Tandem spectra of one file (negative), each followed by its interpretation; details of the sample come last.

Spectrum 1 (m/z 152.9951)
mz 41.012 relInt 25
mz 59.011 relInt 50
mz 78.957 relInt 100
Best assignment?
Best ion formula, uncertain: C3H6O5P-. Estimated probability 0.61.
Peaks:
  78.957 O3P- (C3H6O2 lost)

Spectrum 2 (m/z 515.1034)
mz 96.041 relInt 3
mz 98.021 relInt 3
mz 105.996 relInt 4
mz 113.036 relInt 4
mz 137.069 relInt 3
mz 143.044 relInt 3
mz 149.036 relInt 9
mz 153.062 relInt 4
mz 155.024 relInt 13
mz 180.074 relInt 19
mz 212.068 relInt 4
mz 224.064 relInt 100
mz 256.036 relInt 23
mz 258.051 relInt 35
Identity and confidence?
Best ion formula, uncertain: C18H23N6O8S2-. Estimated probability 0.56.
Peaks:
  105.996 C2H4NO2S-
  113.036 C4H5N2O2-
  224.064 C9H10N3O4-

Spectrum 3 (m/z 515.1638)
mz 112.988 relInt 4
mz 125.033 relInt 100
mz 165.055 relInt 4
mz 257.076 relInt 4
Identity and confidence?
Ranked ion formulas (unconfirmed): C20H27N4O12-, score 0.12.

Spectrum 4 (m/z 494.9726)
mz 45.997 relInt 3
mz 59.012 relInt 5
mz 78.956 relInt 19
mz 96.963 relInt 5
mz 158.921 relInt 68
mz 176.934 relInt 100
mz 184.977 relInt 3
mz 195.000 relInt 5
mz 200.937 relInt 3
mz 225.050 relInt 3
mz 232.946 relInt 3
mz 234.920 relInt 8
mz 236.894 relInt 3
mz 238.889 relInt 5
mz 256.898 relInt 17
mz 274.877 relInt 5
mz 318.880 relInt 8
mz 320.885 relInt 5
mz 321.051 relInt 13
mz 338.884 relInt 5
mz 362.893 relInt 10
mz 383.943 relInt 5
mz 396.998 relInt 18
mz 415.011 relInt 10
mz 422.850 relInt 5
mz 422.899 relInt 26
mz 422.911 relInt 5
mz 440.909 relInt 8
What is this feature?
Mass differences fit SO3 to 415.011. Low-mass fragments fit 59.012 C2H3O2-.

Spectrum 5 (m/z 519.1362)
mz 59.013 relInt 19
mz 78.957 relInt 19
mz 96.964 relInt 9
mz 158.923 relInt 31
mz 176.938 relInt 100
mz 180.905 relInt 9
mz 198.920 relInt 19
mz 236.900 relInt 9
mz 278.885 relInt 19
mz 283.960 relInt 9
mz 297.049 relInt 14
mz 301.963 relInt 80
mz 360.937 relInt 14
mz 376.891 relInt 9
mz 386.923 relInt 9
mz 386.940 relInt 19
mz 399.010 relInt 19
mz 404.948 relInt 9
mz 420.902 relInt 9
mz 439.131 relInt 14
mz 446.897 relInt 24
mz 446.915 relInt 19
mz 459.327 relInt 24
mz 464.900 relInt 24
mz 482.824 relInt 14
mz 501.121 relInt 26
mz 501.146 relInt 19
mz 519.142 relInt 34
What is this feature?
Mass differences fit H2O to 501.121. Low-mass fragments fit 59.013 C2H3O2-.

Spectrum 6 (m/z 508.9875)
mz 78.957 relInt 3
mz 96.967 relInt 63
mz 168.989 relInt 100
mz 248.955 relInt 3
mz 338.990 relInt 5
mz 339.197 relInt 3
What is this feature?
Reads as inorganic or metal-containing ion. Estimated probability 0.80.

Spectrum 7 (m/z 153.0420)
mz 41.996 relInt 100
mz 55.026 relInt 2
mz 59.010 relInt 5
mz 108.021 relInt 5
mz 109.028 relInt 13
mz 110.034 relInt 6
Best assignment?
Best ion formula, uncertain: C5H5N4O2-. Much of the strong signal is not assigned to this ion.

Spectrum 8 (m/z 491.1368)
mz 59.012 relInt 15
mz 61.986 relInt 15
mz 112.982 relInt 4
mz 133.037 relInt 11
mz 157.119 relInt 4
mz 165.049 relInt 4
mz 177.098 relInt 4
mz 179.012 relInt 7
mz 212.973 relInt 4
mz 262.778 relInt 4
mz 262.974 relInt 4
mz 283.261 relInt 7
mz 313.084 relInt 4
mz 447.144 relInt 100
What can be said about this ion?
Mass differences fit CO2 to 447.144. Low-mass fragments fit 59.012 C2H3O2-.

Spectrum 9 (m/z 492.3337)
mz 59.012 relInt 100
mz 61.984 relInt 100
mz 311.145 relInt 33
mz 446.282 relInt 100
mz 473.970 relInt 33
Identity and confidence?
Best ion formula, uncertain: C28H46NO6-. Estimated probability 0.88.
Peaks:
  59.012 C2H3O2-
  311.145 C16H23O6-
  446.282 C26H40NO5- (C2H6O lost)

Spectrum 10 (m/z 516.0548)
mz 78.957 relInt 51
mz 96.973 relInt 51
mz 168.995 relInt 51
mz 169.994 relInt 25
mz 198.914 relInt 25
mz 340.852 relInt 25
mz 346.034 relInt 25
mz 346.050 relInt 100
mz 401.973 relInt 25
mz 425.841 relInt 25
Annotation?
Likely formula C13H21N5O13P2 ([M-H]-, ion C13H20N5O13P2-).

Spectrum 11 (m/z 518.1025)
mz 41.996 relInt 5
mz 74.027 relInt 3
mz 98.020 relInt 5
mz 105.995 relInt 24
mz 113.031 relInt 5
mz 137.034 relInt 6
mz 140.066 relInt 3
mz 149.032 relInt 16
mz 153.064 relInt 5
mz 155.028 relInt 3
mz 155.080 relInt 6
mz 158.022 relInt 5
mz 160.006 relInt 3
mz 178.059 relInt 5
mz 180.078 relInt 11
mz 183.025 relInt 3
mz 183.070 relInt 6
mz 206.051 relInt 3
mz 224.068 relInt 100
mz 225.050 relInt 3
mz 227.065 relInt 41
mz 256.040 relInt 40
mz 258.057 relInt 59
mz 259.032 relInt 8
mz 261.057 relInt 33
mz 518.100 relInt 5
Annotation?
Best ion formula, uncertain: C18H24N5O9S2-. Estimated probability 0.78.
Peaks:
  105.995 C2H4NO2S-
  137.034 C6H5N2O2-
  155.080 C7H11N2O2-
  178.059 C8H8N3O2-
  518.100 C18H24N5O9S2- precursor

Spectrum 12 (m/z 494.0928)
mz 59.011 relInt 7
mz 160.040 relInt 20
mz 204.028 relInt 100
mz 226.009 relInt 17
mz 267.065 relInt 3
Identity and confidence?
Unknown.

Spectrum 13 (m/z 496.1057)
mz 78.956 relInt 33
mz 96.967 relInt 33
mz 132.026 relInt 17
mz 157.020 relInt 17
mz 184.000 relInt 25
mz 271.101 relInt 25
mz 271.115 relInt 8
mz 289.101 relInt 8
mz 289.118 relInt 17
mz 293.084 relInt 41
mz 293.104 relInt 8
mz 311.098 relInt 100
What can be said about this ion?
Ranked ion formulas (unconfirmed): C17H26N3O10S2-, score 0.10.

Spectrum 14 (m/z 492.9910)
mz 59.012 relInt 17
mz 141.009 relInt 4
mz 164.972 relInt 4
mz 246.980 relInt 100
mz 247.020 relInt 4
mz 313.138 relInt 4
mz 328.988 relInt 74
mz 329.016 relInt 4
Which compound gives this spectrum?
Reads as inorganic or metal-containing ion. Estimated probability 0.80.

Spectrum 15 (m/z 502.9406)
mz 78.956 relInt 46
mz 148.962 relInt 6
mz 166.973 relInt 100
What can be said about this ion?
Best ion formula, uncertain: C16H7Cl2F6N4S2-. Estimated probability 0.54.
Peaks:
  148.962 C3H2FN2S2-

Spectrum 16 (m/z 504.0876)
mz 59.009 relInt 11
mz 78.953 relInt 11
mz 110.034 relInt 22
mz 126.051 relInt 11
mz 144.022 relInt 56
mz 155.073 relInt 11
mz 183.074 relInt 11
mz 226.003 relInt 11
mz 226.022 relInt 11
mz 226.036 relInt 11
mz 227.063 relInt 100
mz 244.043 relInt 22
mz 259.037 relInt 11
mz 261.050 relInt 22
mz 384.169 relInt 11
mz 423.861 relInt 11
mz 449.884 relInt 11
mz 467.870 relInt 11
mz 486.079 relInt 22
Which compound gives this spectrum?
Low-mass fragments fit 110.034 C4H4N3O-. Ranked ion formulas (unconfirmed): C19H17F3N3O10-, score 0.21; C22H16F2N3O9-, score 0.20; C25H15FN3O8-, score 0.20.

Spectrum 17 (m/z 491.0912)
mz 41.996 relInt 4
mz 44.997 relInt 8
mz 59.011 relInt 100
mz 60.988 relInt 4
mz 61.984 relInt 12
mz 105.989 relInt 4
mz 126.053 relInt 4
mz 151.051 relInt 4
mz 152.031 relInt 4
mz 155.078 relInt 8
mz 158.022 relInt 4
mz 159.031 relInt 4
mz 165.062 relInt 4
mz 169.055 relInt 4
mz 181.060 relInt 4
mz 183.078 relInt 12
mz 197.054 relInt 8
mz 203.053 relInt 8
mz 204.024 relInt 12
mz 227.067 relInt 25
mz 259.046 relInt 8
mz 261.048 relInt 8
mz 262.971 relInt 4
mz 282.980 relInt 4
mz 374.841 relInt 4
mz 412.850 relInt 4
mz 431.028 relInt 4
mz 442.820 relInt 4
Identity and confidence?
No annotation.

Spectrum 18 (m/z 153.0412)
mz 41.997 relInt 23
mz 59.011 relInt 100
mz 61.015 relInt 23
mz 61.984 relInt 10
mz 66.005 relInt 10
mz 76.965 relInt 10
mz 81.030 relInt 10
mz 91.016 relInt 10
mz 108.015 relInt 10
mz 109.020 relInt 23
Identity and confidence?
Ranked ion formulas (unconfirmed): C5H5N4O2-, score 0.67. If right, neutral C5H6N4O2, [M-H]-.

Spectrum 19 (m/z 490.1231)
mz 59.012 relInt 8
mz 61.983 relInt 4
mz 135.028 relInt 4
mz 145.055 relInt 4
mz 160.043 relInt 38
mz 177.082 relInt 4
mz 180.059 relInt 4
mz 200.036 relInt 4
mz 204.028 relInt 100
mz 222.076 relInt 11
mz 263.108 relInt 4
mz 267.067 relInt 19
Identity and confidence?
Low-mass fragments fit 59.012 C2H3O2-. Ranked ion formulas (unconfirmed): C16H28NO14S-, score 0.47.
